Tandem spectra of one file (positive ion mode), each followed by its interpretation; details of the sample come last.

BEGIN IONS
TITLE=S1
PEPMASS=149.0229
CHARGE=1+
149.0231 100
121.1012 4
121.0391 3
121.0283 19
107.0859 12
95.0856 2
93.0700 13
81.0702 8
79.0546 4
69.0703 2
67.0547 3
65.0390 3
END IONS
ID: Ion formula C8H5O3+; adduct and structure open. It comes off at 1.7 min. Collision energy 35.

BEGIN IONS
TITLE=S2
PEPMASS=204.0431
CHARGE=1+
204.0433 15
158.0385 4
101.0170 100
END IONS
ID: Ion formula probably C6H10N3O3S+. (p = 0.64). It comes off at 3.4 min. Collision energy 35.
Peak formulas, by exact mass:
204.0433 = C6H10N3O3S+ (precursor)
101.0170 = C3H5N2S+

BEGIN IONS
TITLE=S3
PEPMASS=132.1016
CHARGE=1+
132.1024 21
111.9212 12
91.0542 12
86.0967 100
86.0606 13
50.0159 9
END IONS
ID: Likely formula C6H13NO2 ([M+H]+, ion C6H14NO2+). Class: Carboxylic acids and derivatives. (p = 0.87). It comes off at 3.7 min. Collision energy 35.
Peak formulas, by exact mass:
132.1024 = C6H14NO2+ (precursor)
86.0967 = C5H12N+ (loss of CH2O2)
86.0606 = C4H8NO+ (loss of C2H6O)
Chance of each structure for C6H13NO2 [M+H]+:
Leucine, CC(C)CC(N)C(=O)O, p=0.11
Isoleucine, CCC(C)C(N)C(=O)O, p=0.03
other, p=0.86

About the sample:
Sample origin: Mus musculus
Acquired on: Thermo Q Exactive Orbitrap
Sample metadata: material: placenta; method: HILIC, polarity switching, 13C-glucose tracing; genotype: wild type; chromatography: HILIC; SeQuant ZIC-HILIC (150 x 2.1mm,5um)
Dataset: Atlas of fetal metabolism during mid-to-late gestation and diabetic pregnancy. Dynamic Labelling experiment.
